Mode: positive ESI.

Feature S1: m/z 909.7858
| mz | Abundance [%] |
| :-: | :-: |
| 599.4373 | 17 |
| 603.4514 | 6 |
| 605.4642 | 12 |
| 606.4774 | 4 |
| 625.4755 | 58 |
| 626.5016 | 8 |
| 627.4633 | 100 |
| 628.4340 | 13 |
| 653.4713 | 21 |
Ion formula C57H106NaO6+; adduct and structure open. This scan alone may not settle the call. Retention 28.5 min.

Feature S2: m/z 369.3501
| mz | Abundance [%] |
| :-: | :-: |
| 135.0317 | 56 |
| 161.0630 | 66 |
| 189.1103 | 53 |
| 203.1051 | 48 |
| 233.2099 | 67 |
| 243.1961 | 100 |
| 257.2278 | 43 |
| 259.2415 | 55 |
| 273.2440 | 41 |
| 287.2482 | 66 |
Tentative composition C27H45+. This scan alone may not settle the call. Much of the strong signal is not assigned to this ion. Retention 28.5 min.

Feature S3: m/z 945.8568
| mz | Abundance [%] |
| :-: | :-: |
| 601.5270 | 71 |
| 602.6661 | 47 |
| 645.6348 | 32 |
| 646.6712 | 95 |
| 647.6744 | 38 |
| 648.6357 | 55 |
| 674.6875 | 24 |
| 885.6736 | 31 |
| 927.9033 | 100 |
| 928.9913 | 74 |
Tentative composition C59H113N2O6+. This ion alone may not settle the call. Retention 28.5 min.

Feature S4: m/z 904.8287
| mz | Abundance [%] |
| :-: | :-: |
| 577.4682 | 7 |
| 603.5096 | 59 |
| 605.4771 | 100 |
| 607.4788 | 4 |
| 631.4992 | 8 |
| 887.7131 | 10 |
Tentative composition C57H110NO6+. This scan alone may not settle the call. Much of the strong signal is not assigned to this ion. Retention 28.6 min.

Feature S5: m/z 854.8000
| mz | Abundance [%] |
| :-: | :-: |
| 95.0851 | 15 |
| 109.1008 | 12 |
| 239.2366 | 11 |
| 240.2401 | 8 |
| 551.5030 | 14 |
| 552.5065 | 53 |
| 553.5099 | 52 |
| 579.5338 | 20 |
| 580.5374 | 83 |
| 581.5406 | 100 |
Low-mass fragments fit 109.1008 C8H13+, 95.0851 C7H11+. No formula scored well. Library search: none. Retention 28.6 min.

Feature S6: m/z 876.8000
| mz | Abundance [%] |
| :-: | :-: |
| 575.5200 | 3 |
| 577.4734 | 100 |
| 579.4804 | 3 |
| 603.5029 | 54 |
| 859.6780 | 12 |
Tentative composition C55H106NO6+. This scan alone may not settle the call. Retention 28.6 min.

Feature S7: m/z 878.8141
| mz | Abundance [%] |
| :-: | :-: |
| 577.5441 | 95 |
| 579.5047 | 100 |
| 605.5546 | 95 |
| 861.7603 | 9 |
Ion formula C55H108NO6+; adduct and structure open. Retention 28.6 min.

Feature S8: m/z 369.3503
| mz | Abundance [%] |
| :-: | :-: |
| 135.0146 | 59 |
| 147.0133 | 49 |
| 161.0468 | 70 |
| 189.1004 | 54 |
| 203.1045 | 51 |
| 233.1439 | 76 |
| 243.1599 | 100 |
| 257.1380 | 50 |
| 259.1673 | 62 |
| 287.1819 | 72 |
Ion formula C27H45+; adduct and structure open. This scan alone may not settle the call. Much of the strong signal is not assigned to this ion. Retention 28.7 min.

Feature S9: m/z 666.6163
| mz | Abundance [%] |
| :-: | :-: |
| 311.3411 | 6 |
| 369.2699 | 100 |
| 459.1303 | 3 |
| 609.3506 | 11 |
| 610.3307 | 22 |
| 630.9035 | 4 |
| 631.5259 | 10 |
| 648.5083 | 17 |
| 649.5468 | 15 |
Tentative composition C45H80NO2+. This scan alone may not settle the call. Retention 28.7 min.

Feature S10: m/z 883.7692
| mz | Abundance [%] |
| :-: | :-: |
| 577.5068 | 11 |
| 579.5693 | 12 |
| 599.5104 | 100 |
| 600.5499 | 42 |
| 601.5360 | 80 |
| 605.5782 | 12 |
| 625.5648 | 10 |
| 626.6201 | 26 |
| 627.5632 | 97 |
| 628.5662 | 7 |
Ion formula C55H104NaO6+; adduct and structure open. This scan alone may not settle the call. Retention 28.8 min.

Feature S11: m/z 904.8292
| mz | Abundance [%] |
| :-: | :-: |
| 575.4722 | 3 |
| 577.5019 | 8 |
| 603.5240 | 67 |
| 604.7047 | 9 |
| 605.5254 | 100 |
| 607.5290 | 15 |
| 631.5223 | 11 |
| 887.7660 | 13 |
Tentative composition C57H110NO6+. Much of the strong signal is not assigned to this ion. Retention 28.8 min.

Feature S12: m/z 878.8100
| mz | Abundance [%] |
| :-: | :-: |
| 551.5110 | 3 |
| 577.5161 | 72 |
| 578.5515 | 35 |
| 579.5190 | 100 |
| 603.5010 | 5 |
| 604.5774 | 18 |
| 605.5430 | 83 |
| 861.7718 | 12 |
Ion formula C55H108NO6+; adduct and structure open. Likely class: Glycerolipids. This scan alone may not settle the call. Retention 28.8 min.

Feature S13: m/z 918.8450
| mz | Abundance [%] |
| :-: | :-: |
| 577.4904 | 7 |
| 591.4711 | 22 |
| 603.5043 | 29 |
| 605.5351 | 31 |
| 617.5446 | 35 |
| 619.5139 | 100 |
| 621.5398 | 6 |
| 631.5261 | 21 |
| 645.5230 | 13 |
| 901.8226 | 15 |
Mass differences fit NH3 to 901.8226. Ion formula C58H112NO6+; adduct and structure open. Likely class: Glycerolipids. This scan alone may not settle the call. Retention 28.9 min.

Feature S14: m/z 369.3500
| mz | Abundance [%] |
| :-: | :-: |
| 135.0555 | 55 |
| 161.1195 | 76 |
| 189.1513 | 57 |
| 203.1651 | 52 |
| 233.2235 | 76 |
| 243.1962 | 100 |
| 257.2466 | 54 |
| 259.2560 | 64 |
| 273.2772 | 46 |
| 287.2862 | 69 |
Ion formula C27H45+; adduct and structure open. This scan alone may not settle the call. Much of the strong signal is not assigned to this ion. Retention 28.9 min.

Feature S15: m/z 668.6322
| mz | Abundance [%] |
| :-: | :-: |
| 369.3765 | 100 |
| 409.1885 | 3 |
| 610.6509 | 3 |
Ion formula C45H82NO2+; adduct and structure open. This scan alone may not settle the call. Much of the strong signal is not assigned to this ion. Retention 28.9 min.

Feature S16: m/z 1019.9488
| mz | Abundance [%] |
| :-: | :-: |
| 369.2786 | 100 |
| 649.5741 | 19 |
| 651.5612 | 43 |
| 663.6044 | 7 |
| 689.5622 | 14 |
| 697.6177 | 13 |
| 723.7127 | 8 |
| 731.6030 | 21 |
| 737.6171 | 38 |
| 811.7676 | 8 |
Tentative composition C72H123O2+. This scan alone may not settle the call. Retention 29.0 min.

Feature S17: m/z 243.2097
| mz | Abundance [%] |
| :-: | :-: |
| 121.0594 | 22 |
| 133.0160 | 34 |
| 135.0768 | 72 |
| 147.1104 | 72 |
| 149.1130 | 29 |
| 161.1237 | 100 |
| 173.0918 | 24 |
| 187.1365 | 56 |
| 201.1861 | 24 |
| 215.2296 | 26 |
Ion formula C18H27+; adduct and structure open. This scan alone may not settle the call. Much of the strong signal is not assigned to this ion. Retention 29.0 min.

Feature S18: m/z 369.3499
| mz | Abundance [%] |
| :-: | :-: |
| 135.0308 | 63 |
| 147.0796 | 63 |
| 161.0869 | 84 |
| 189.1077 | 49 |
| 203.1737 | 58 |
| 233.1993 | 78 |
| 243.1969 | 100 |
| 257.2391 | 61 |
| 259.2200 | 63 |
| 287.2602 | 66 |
Ion formula C27H45+; adduct and structure open. This scan alone may not settle the call. Much of the strong signal is not assigned to this ion. Retention 29.0 min.

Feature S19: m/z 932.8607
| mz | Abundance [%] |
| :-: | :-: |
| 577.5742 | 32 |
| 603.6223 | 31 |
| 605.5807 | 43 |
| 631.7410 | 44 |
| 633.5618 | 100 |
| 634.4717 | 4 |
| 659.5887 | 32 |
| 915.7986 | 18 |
Ion formula C59H114NO6+; adduct and structure open. Retention 29.1 min.

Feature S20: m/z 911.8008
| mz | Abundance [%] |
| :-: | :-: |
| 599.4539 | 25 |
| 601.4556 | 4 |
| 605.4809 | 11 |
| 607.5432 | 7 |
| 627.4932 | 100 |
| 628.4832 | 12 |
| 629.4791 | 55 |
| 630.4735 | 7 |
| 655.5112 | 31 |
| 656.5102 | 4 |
Ion formula C57H108NaO6+; adduct and structure open. This scan alone may not settle the call. Retention 29.1 min.

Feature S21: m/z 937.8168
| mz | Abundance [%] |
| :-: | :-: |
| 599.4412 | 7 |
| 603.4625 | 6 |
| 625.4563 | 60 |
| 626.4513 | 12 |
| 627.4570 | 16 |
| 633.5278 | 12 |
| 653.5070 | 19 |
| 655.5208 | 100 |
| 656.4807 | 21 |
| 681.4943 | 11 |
Ion formula C59H110NaO6+; adduct and structure open. This scan alone may not settle the call. Retention 29.1 min.

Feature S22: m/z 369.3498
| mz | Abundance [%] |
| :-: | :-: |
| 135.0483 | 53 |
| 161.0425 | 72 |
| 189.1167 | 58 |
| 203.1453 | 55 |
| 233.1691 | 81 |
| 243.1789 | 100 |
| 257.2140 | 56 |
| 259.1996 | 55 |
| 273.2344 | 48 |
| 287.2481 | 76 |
Ion formula C27H45+; adduct and structure open. This scan alone may not settle the call. Much of the strong signal is not assigned to this ion. Retention 29.2 min.

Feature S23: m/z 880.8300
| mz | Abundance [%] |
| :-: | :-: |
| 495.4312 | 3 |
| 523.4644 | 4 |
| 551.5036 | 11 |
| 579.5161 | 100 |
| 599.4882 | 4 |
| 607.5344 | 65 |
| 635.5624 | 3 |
Ion formula C55H110NO6+; adduct and structure open. Much of the strong signal is not assigned to this ion. Retention 29.2 min.

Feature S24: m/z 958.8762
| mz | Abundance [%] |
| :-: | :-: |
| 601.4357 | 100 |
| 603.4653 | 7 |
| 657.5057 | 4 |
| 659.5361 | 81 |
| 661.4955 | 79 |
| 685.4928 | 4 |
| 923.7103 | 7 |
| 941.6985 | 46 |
Tentative composition C61H116NO6+. Much of the strong signal is not assigned to this ion. Retention 29.2 min.

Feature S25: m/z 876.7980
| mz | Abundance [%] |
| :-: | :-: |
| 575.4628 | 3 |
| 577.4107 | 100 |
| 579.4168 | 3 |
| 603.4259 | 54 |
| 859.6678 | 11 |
Tentative composition C55H106NO6+. Much of the strong signal is not assigned to this ion. Retention 29.2 min.

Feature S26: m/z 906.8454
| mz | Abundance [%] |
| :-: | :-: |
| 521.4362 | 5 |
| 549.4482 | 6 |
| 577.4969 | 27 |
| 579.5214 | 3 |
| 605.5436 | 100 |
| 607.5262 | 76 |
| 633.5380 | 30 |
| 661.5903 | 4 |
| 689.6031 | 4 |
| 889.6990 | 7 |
Tentative composition C57H112NO6+. Retention 29.3 min.

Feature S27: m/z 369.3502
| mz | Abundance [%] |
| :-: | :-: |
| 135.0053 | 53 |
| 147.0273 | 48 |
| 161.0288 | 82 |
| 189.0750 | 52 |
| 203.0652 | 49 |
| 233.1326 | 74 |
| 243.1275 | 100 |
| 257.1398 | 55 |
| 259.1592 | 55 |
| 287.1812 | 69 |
Ion formula C27H45+; adduct and structure open. This scan alone may not settle the call. Much of the strong signal is not assigned to this ion. Retention 29.3 min.

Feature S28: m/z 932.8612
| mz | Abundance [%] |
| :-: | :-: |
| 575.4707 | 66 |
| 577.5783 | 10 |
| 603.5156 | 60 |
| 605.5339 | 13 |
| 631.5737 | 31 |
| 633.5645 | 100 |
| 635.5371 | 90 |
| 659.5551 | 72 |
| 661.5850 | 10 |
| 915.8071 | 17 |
Tentative composition C59H114NO6+. Much of the strong signal is not assigned to this ion. Retention 29.3 min.

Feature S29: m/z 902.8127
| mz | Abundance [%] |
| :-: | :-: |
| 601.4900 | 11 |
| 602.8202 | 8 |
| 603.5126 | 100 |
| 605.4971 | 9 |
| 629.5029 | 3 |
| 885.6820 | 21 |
Ion formula C57H108NO6+; adduct and structure open. This scan alone may not settle the call. Much of the strong signal is not assigned to this ion. Retention 29.4 min.

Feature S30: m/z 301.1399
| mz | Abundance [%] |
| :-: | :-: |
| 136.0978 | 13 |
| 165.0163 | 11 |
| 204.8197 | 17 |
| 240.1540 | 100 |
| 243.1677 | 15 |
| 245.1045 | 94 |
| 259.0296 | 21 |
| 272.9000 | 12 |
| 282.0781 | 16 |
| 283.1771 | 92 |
Tentative composition C16H22NaO4+. This scan alone may not settle the call. Retention 29.4 min.

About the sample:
Sample origin: Homo sapiens
MS platform: LTQ Velos ETD
Clinical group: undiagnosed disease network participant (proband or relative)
Method: LC-MS/MS lipidomics positive mode
Material: blood plasma
Project: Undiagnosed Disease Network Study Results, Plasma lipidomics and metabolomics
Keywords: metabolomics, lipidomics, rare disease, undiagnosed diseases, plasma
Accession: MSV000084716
